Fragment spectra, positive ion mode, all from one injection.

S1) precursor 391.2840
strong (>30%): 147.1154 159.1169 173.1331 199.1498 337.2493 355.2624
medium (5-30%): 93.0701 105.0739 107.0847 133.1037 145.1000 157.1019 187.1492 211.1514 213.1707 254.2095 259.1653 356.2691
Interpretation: The ion is C24H39O4+. This scan alone may not settle the call. RT = 290 s

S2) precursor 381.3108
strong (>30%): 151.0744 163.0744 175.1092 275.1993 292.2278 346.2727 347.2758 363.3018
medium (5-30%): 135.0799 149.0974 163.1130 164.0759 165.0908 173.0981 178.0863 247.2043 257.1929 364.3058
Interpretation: The ion is C22H41N2O3+. This scan alone may not settle the call. RT = 303 s

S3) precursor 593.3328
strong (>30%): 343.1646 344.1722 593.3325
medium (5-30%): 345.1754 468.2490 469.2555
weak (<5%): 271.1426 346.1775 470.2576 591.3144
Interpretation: Likely formula C33H44N4O6 ([M+H]+, ion C33H45N4O6+). Class: Tetrapyrroles and derivatives. (p = 0.73). RT = 247 s.
Possible structures for C33H44N4O6 [M+H]+ (probability): CCC1=C(C)C(Cc2[nH]c(C=C3N=C(CC4NC(=O)C(C)C4CC)C(C)=C3CCC(=O)O)c(CCC(=O)O)c2C)NC1=O (in silico), p=0.16; something else, p=0.84
Assigned peaks: 593.3325 = precursor; 469.2555 = C26H35N3O5+•; 468.2490 = C26H34N3O5+ (C7H11NO lost); 344.1722 = C19H24N2O4+•; 343.1646 = C19H23N2O4+

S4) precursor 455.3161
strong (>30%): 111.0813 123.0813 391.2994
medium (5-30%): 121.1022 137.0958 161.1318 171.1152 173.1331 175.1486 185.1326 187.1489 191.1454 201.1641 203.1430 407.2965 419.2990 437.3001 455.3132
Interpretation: Likely formula C29H42O4 ([M+H]+, ion C29H43O4+). (p = 0.70). RT = 377 s.
Assigned peaks: 455.3132 = precursor; 407.2965 = C28H39O2+ (CH4O2 lost); 391.2994 = C28H39O+ (CH2O2 + H2O lost); 203.1430 = C14H19O+; 201.1641 = C15H21+; 187.1489 = C14H19+; 185.1326 = C14H17+; 175.1486 = C13H19+; 173.1331 = C13H17+; 161.1318 = C12H17+; 137.0958 = C9H13O+; 123.0813 = C8H11O+; 121.1022 = C9H13+; 111.0813 = C7H11O+

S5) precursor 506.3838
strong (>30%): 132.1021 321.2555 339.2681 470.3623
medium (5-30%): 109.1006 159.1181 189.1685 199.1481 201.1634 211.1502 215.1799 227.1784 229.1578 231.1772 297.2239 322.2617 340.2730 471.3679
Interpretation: Best ion formula, uncertain: C30H52NO5+. This ion alone may not settle the call. RT = 372 s

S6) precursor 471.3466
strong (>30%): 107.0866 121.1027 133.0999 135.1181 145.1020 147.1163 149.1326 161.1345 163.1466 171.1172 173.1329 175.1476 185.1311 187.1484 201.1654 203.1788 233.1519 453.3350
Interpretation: Likely formula C30H46O4 ([M+H]+, ion C30H47O4+). RT = 340 s

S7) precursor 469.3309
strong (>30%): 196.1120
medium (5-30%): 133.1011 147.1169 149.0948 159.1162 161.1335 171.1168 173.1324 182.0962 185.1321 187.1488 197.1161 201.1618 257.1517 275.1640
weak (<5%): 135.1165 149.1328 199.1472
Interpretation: The ion is C30H45O4+. This scan alone may not settle the call. Much of the strong signal is not assigned to this ion. RT = 342 s

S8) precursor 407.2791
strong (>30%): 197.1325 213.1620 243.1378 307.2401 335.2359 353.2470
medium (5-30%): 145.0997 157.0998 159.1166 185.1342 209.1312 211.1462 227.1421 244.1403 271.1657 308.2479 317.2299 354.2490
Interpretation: The ion is C24H39O5+. This scan alone may not settle the call. RT = 294 s

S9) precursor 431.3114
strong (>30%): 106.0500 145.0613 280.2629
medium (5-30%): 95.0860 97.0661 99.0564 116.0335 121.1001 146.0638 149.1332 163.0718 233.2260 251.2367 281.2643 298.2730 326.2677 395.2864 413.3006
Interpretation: [M+H]+ of C22H42N2O6; a weak lead is N-3-hydroxy-13-methyl-hexadecanoyl glycyl-serine, CC(C)CCCCCCCCCCCC(O)CC(=O)NCC(=O)NC(CO)C(=O)O or something close to it. Class: Carboxylic acids and derivatives. (p = 0.64). RT = 388 s.
Possible structures for C22H42N2O6 [M+H]+ (probability): N-3-hydroxy-13-methyl-hexadecanoyl glycyl-serine, CC(C)CCCCCCCCCCCC(O)CC(=O)NCC(=O)NC(CO)C(=O)O, p=0.64; CCCCCCCCCCCCCCC(O)CC(=O)NCC(=O)NC(CO)C(=O)O (in silico), p=0.04; something else, p=0.32
Assigned peaks: 413.3006 = C22H41N2O5+ (H2O lost); 298.2730 = C18H36NO2+ (C4H7NO4 lost); 280.2629 = C18H34NO+ (C4H9NO5 lost); 251.2367 = C17H31O+ (C5H12N2O5 lost); 233.2260 = C17H29+ (C5H14N2O6 lost); 163.0718 = C5H11N2O4+; 149.1332 = C11H17+; 145.0613 = C5H9N2O3+; 116.0335 = C4H6NO3+; 106.0500 = C3H8NO3+; 95.0860 = C7H11+

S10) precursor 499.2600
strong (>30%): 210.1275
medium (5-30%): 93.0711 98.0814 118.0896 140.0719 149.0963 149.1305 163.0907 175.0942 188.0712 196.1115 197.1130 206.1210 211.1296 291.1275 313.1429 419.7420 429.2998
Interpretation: Best ion formula, uncertain: C31H35N2O4+. This scan alone may not settle the call. (p = 0.71). RT = 303 s.
Possible structures for C31H34N2O4 [M+H]+ (probability): CN(C)c1ccc(-c2ccc(CN(C(=O)C3CCCCC3)c3cccc(C=CC(=O)OO)c3)cc2)cc1 (in silico), p=0.07; COC(=O)C=Cc1cccc(N(Cc2ccc(-c3ccc(N(C)C)cc3)cc2)C(=O)C2CCOCC2)c1, p=0.05; something else, p=0.88
Assigned peaks: 313.1429 = C19H21O4+ (C12H14N2 lost); 210.1275 = C15H16N+; 196.1115 = C14H14N+; 188.0712 = C11H10NO2+; 149.0963 = C10H13O+

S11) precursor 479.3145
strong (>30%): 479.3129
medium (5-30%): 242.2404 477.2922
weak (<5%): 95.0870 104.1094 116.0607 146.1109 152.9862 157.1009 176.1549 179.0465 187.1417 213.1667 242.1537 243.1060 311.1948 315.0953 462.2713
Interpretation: Best ion formula, uncertain: C29H44NaO4+. This scan alone may not settle the call. RT = 384 s

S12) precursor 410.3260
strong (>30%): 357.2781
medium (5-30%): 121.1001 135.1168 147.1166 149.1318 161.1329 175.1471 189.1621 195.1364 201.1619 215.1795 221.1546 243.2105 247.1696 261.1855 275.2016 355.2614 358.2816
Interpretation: The ion is C24H44NO4+. Class: Steroids and steroid derivatives. This scan alone may not settle the call. (p = 0.98). RT = 358 s.
Possible structures for C24H40O4 [M+NH4]+ (probability): Deoxycholic acid, CC(CCC(=O)O)C1CCC2C3CCC4CC(O)CCC4(C)C3CC(O)C12C, p=0.10; Hyodeoxycholic acid, CC(CCC(=O)O)C1CCC2C3CC(O)C4CC(O)CCC4(C)C3CCC12C, p=0.04; Isodeoxycholic acid, CC(CCC(=O)O)C1CCC2C3C(O)CC4CCCCC4(C)C3CC(O)C12C, p=0.03; something else, p=0.83
Assigned peaks: 357.2781 = C24H37O2+ (2 H2O + NH3 lost); 221.1546 = C14H21O2+ (C10H23NO2 lost); 215.1795 = C16H23+ (C8H21NO4 lost); 161.1329 = C12H17+; 149.1318 = C11H17+; 147.1166 = C11H15+; 135.1168 = C10H15+

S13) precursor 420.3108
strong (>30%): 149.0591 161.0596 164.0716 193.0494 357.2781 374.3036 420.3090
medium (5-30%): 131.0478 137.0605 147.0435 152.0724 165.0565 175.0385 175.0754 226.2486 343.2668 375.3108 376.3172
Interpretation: Likely formula C25H41NO4 ([M+H]+, ion C25H42NO4+). (p = 0.94). RT = 384 s.
Possible structures for C25H41NO4 [M+H]+ (probability): CCCCCCCCCCCCCCCC1NC(C(=O)O)Cc2cc(O)c(O)cc21 (in silico), p=0.16; something else, p=0.84
Assigned peaks: 420.3090 = precursor; 357.2781 = C24H37O2+ (CH5NO2 lost); 193.0494 = C10H9O4+; 175.0754 = C11H11O2+; 175.0385 = C10H7O3+; 164.0716 = C9H10NO2+; 161.0596 = C10H9O2+; 149.0591 = C9H9O2+; 147.0435 = C9H7O2+; 137.0605 = C8H9O2+

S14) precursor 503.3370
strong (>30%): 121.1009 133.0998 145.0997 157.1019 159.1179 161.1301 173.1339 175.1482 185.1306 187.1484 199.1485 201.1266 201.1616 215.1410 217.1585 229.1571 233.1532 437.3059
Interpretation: The ion is C30H47O6+. This scan alone may not settle the call. RT = 331 s

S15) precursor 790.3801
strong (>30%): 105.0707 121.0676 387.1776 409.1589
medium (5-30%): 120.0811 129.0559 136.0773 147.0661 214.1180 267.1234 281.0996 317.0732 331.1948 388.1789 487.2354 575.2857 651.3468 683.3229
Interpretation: Best ion formula, uncertain: C44H56NO12+. This ion alone may not settle the call. (p = 0.75). RT = 317 s.
Assigned peaks: 683.3229 = C41H47O9+ (C3H9NO3 lost); 575.2857 = C31H43O10+; 409.1589 = C31H21O+; 317.0732 = C9H17O12+; 267.1234 = C14H19O5+; 147.0661 = C6H11O4+; 120.0811 = C8H10N+; 105.0707 = C8H9+

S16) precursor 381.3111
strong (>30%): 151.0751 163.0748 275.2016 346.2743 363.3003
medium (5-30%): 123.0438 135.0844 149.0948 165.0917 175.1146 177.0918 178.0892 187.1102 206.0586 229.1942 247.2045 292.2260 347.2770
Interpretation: The ion is C22H41N2O3+. This scan alone may not settle the call. (p = 0.91). RT = 305 s.
Assigned peaks: 363.3003 = C22H39N2O2+ (H2O lost); 346.2743 = C22H36NO2+ (H2O + NH3 lost); 177.0918 = C11H13O2+; 165.0917 = C10H13O2+; 163.0748 = C10H11O2+; 151.0751 = C9H11O2+; 123.0438 = C7H7O2+

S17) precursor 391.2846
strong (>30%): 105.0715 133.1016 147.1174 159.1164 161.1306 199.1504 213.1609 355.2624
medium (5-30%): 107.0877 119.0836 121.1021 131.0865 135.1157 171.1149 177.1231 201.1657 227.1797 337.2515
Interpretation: The ion is C24H39O4+. This scan alone may not settle the call. RT = 329 s

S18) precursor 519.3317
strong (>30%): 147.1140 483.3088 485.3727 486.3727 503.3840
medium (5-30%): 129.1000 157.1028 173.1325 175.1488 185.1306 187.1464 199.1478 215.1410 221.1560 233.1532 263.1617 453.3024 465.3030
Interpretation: Best ion formula, uncertain: C30H47O7+. Much of the strong signal is not assigned to this ion. RT = 284 s

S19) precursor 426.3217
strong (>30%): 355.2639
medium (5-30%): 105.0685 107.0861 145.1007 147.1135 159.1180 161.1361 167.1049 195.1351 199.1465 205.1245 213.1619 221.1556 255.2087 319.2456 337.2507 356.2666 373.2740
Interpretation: [M+NH4]+ of C24H40O5; best candidate, uncertain: Muricholic acid, CC(CCC(=O)O)C1CCC2C3C(O)C(O)C4CC(O)CCC4(C)C3CCC12C. Class: Steroids and steroid derivatives. (p = 0.57). RT = 299 s.
Possible structures for C24H40O5 [M+NH4]+ (probability): Muricholic acid, CC(CCC(=O)O)C1CCC2C3C(O)C(O)C4CC(O)CCC4(C)C3CCC12C, p=0.57; cholic acid, CC(CCC(=O)O)C1CCC2C3C(O)CC4CC(O)CCC4(C)C3CC(O)C12C, p=0.21; something else, p=0.22
Assigned peaks: 373.2740 = C24H37O3+ (2 H2O + NH3 lost); 355.2639 = C24H35O2+ (H9NO3 lost); 159.1180 = C12H15+; 145.1007 = C11H13+; 107.0861 = C8H11+

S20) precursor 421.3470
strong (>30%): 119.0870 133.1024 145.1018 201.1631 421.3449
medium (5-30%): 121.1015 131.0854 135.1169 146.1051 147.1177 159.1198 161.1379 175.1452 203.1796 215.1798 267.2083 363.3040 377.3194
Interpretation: Best ion formula, uncertain: C30H45O+. RT = 391 s

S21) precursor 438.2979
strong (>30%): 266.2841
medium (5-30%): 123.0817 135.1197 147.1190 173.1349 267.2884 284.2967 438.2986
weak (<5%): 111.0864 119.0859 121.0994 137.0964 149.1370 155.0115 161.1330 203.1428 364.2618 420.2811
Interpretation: Likely the lipid LPE O-16:1 (C21H44NO6P, [M+H]+). This scan alone may not settle the call. (p = 0.71). RT = 397 s.
Assigned peaks: 438.2986 = precursor; 364.2618 = C18H39NO4P+ (C3H6O2 lost); 266.2841 = C18H36N+ (C3H9O6P lost); 155.0115 = C3H8O5P+

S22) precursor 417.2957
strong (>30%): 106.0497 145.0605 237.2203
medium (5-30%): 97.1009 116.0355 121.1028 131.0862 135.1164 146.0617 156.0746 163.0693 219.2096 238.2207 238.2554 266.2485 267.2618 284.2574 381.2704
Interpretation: The ion is C21H41N2O6+. This scan alone may not settle the call. RT = 376 s

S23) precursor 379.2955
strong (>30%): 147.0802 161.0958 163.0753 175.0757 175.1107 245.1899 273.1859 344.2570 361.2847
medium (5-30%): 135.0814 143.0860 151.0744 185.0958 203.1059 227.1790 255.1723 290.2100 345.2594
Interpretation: Best ion formula, uncertain: C22H39N2O3+. (p = 0.54). RT = 289 s.
Assigned peaks: 361.2847 = C22H37N2O2+ (H2O lost); 245.1899 = C17H25O+ (C5H14N2O2 lost); 185.0958 = C13H13O+ (C9H26N2O2 lost); 175.0757 = C11H11O2+; 163.0753 = C10H11O2+; 161.0958 = C11H13O+; 147.0802 = C10H11O+; 143.0860 = C11H11+; 135.0814 = C9H11O+

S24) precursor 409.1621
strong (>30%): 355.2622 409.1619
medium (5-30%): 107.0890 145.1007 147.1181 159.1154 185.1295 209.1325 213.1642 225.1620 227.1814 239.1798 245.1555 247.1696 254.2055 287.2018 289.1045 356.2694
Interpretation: Best ion formula, uncertain: C22H26NaO6+. This scan alone may not settle the call. RT = 312 s

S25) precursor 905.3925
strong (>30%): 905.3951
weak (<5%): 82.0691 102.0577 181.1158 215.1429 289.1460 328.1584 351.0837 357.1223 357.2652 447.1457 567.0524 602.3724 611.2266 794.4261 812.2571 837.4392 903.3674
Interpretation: Not annotated. RT = 258 s

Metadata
Source: Mus musculus
Acquired on: impact
This injection: extract: methanol-water (1:1); health: healthy; method: C18 RP-UHPLC, Bruker Maxis Impact, positive ESI; material: caecum tissue
Data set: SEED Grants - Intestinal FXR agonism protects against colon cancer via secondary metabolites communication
Tags: SEED Grants, Mouse, GNPS, Metabolomics
